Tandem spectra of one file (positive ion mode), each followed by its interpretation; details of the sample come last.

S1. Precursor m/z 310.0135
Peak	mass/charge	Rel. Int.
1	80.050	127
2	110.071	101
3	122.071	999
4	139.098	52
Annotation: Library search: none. Tentative formulas, best first: C13H10Cl2N3O2+, score 0.12; C11H8N3O6S+, score 0.10. Fragments with one fitting formula: 80.050 C5H6N+. Observed at 1.8 min.

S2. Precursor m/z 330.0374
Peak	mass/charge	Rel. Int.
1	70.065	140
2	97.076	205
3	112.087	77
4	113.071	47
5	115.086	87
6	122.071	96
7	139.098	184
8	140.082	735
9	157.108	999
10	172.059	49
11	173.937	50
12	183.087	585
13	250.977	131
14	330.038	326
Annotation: Tentative composition C11H15BrN5O2+. The selected precursor is its M+2 isotope peak. Confidence 0.73. Observed at 1.8 min.

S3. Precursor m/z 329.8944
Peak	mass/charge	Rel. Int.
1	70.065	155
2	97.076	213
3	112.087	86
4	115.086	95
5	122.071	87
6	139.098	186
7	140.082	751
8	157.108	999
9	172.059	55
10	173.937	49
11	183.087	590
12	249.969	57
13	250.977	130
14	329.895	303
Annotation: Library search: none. No confident formula. Fragments with one fitting formula: 122.071 C6H8N3+, 115.086 C5H11N2O+, 112.087 C5H10N3+, 97.076 C5H9N2+, 70.065 C4H8N+. Observed at 1.8 min.

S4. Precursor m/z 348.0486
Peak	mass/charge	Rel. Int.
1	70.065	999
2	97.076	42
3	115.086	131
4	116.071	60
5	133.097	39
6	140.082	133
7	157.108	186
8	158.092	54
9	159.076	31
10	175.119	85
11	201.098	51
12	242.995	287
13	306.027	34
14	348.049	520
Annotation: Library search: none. No confident formula. Fragments with one fitting formula: 158.092 C6H12N3O2+, 140.082 C6H10N3O+, 116.071 C5H10NO2+, 115.086 C5H11N2O+, 70.065 C4H8N+. Observed at 1.8 min.

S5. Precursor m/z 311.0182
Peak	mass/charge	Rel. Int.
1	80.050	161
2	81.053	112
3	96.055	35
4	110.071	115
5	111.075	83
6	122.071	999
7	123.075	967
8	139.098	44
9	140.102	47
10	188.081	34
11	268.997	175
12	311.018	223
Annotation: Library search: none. No confident formula. Fragments with one fitting formula: 110.071 C5H8N3+, 80.050 C5H6N+. Observed at 1.9 min.

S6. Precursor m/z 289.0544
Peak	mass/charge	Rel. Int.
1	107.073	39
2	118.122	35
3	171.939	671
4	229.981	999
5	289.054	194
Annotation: Reads as inorganic or metal-containing ion. Confidence 0.80. Observed at 1.9 min.

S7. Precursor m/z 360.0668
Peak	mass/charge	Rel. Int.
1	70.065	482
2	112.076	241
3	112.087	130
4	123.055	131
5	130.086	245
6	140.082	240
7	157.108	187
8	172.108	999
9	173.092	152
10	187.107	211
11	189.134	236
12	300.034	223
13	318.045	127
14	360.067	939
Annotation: Tentative composition C12H19BrN5O3+. This ion alone may not settle the call. Confidence 0.60. Observed at 1.9 min.
Peak assignments: 70.065 = C4H8N+; 112.076 = C6H10NO+; 112.087 = C5H10N3+; 123.055 = C6H7N2O+; 130.086 = C6H12NO2+; 140.082 = C6H10N3O+; 157.108 = C6H13N4O+; 172.108 = C7H14N3O2+ loss of C5H5BrN2O; 173.092 = C7H13N2O3+ loss of C5H6BrN3; 187.107 = C8H15N2O3+ loss of C4H4BrN3; 189.134 = C7H17N4O2+ loss of C5H2BrNO; 300.034 = C11H15BrN3O2+ loss of CH4N2O; 318.045 = C11H17BrN3O3+ loss of CH2N2; 360.067 = C12H19BrN5O3+ precursor

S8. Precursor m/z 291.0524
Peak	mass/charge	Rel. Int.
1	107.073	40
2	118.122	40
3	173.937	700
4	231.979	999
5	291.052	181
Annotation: Reads as inorganic or metal-containing ion. Confidence 0.80. Observed at 1.9 min.

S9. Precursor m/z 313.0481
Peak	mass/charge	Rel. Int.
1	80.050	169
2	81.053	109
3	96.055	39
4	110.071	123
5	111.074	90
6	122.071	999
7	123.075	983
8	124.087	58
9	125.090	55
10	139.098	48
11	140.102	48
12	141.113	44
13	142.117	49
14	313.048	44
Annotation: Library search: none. No confident formula. Fragments with one fitting formula: 110.071 C5H8N3+, 80.050 C5H6N+. Observed at 1.9 min.

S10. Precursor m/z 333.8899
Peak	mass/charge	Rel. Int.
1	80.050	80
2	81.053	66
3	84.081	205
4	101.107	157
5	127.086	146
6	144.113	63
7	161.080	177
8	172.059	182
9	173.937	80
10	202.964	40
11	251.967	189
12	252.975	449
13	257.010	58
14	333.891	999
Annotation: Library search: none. No confident formula. Fragments with one fitting formula: 127.086 C6H11N2O+, 101.107 C5H13N2+, 84.081 C5H10N+, 80.050 C5H6N+. Observed at 1.9 min.

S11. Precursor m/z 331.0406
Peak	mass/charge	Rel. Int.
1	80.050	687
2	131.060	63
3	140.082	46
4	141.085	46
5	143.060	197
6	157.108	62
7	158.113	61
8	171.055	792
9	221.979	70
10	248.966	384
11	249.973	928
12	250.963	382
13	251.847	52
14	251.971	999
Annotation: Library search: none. No confident formula. Fragments with one fitting formula: 80.050 C5H6N+. Observed at 1.9 min.

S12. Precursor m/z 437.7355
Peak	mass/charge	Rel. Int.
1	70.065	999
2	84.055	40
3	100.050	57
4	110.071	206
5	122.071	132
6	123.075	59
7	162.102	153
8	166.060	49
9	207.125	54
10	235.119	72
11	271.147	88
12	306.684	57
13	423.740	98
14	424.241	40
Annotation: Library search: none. No confident formula. Fragments with one fitting formula: 162.102 C9H12N3+, 122.071 C6H8N3+, 110.071 C5H8N3+, 100.050 C3H6N3O+, 70.065 C4H8N+. Observed at 1.9 min.

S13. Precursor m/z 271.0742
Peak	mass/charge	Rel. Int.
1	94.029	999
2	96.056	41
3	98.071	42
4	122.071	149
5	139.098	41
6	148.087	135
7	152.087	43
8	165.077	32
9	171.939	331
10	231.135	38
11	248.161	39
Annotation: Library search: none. No confident formula. Fragments with one fitting formula: 94.029 C5H4NO+. Observed at 1.9 min.

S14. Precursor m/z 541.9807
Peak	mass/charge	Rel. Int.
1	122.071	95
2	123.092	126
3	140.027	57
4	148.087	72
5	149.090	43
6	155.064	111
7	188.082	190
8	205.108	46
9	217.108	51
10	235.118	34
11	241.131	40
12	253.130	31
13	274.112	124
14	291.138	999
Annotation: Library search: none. No confident formula. Fragments with one fitting formula: 148.087 C8H10N3+, 123.092 C7H11N2+, 122.071 C6H8N3+. Observed at 1.9 min.

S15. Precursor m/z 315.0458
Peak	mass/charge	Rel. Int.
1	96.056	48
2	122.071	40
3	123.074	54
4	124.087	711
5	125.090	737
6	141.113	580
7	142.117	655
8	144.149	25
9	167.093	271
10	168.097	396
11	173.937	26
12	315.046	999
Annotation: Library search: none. No confident formula. Fragments with one fitting formula: 96.056 C4H6N3+. Observed at 2.0 min.

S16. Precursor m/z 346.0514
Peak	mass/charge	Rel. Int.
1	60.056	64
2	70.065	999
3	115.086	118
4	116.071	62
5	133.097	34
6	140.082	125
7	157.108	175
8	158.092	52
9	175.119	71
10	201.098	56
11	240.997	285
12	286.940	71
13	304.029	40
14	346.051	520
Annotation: Tentative composition C11H17BrN5O3+. This ion alone may not settle the call. Confidence 0.59. Observed at 2.0 min.
Peak assignments: 70.065 = C4H8N+; 115.086 = C5H11N2O+; 116.071 = C5H10NO2+; 140.082 = C6H10N3O+; 157.108 = C6H13N4O+ loss of C5H4BrNO2; 158.092 = C6H12N3O2+ loss of C5H5BrN2O; 175.119 = C6H15N4O2+ loss of C5H2BrNO; 201.098 = C7H13N4O3+ loss of C4H4BrN; 240.997 = C9H10BrN2O+ loss of C2H7N3O2; 304.029 = C10H15BrN3O3+ loss of CH2N2; 346.051 = C11H17BrN5O3+ precursor

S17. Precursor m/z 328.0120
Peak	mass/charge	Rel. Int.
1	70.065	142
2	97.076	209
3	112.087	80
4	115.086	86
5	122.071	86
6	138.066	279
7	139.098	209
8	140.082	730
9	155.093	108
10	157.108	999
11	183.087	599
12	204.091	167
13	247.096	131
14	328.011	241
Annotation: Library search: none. No confident formula. Fragments with one fitting formula: 122.071 C6H8N3+, 115.086 C5H11N2O+, 112.087 C5H10N3+, 97.076 C5H9N2+, 70.065 C4H8N+. Observed at 2.0 min.

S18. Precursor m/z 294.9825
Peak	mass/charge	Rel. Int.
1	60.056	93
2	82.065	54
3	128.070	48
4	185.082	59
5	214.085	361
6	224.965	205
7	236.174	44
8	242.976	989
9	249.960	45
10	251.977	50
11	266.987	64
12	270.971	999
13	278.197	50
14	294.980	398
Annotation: Reads as inorganic or metal-containing ion. Confidence 0.80. Observed at 2.0 min.

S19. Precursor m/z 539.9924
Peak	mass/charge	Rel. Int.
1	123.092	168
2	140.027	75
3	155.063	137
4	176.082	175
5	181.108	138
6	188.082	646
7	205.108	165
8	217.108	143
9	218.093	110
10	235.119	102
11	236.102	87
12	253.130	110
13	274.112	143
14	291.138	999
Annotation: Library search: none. No confident formula. Fragments with one fitting formula: 123.092 C7H11N2+. Observed at 2.0 min.

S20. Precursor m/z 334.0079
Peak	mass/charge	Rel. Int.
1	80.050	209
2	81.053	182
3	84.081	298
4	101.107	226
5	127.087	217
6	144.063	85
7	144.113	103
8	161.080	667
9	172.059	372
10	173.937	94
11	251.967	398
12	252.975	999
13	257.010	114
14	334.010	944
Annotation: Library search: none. Tentative formulas, best first: C11H13ClN3O3S2+, score 0.10. Fragments with one fitting formula: 127.087 C6H11N2O+, 101.107 C5H13N2+, 84.081 C5H10N+, 80.050 C5H6N+. Observed at 2.0 min.

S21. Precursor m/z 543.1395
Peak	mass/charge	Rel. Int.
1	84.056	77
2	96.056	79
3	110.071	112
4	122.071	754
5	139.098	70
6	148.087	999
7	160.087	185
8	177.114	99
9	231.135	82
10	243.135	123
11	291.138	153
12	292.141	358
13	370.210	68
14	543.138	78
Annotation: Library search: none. No confident formula. Fragments with one fitting formula: 160.087 C9H10N3+, 148.087 C8H10N3+, 139.098 C6H11N4+, 122.071 C6H8N3+, 110.071 C5H8N3+, 96.056 C4H6N3+, 84.056 C3H6N3+. Observed at 2.1 min.

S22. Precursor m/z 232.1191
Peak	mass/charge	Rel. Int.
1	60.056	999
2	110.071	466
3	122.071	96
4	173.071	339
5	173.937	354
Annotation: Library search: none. No confident formula. Fragments with one fitting formula: 122.071 C6H8N3+, 110.071 C5H8N3+. Observed at 2.1 min.

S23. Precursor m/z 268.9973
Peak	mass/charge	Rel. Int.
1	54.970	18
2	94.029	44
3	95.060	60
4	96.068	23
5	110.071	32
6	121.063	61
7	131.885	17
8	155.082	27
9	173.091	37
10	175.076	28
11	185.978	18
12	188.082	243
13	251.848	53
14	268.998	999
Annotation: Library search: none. No confident formula. Fragments with one fitting formula: 94.029 C5H4NO+. Observed at 2.1 min.

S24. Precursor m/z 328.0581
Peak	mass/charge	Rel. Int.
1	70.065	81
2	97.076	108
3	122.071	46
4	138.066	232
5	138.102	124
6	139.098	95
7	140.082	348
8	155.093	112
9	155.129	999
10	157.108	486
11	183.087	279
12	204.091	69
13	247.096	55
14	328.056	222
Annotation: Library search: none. No confident formula. Fragments with one fitting formula: 140.082 C6H10N3O+, 138.102 C7H12N3+, 138.066 C6H8N3O+, 97.076 C5H9N2+, 70.065 C4H8N+. Observed at 2.1 min.

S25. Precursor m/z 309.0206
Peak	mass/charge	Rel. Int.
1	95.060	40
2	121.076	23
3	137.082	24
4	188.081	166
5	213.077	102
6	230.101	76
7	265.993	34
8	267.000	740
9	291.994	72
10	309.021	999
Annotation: Reads as siloxane background ion. Confidence 0.95. Observed at 2.2 min.

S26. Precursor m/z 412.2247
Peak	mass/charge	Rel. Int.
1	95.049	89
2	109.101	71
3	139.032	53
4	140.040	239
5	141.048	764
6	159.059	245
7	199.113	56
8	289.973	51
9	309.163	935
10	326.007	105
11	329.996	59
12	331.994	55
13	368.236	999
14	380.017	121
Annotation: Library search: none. No confident formula. Fragments with one fitting formula: 109.101 C8H13+, 95.049 C6H7O+. Observed at 2.2 min.

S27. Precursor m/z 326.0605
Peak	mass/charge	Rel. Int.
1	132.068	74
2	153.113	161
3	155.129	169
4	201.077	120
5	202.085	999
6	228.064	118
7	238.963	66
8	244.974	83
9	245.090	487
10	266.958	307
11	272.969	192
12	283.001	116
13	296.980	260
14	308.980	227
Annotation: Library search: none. No confident formula. Observed at 2.2 min.

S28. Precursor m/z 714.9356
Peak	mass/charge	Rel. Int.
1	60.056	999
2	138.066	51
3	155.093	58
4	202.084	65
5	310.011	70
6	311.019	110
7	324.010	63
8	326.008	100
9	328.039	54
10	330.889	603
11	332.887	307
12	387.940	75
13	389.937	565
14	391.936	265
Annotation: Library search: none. No confident formula. Fragments with one fitting formula: 155.093 C6H11N4O+, 138.066 C6H8N3O+. Observed at 2.2 min.

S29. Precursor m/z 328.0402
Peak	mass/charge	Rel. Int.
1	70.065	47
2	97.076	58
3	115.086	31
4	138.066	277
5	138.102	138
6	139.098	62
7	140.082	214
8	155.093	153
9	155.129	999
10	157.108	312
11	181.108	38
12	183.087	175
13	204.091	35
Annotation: Tentative composition C11H15BrN5O2+. This ion alone may not settle the call. Confidence 0.87. Observed at 2.2 min.
Peak assignments: 70.065 = C4H8N+; 97.076 = C5H9N2+; 138.066 = C6H8N3O+ loss of C5H7BrN2O; 138.102 = C7H12N3+ loss of C4H3BrN2O2; 139.098 = C6H11N4+ loss of C5H4BrNO2; 140.082 = C6H10N3O+ loss of C5H5BrN2O; 155.093 = C6H11N4O+ loss of C5H4BrNO; 157.108 = C6H13N4O+ loss of C5H2BrNO; 183.087 = C7H11N4O2+ loss of C4H4BrN

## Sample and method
Source given for the study: environmental samples
Acquired on: Q Exactive
Study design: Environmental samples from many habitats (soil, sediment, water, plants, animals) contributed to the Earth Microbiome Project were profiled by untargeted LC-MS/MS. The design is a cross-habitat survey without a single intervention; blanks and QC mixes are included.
Run details: method: C18 reversed-phase, positive mode, Q Exactive DDA
Study: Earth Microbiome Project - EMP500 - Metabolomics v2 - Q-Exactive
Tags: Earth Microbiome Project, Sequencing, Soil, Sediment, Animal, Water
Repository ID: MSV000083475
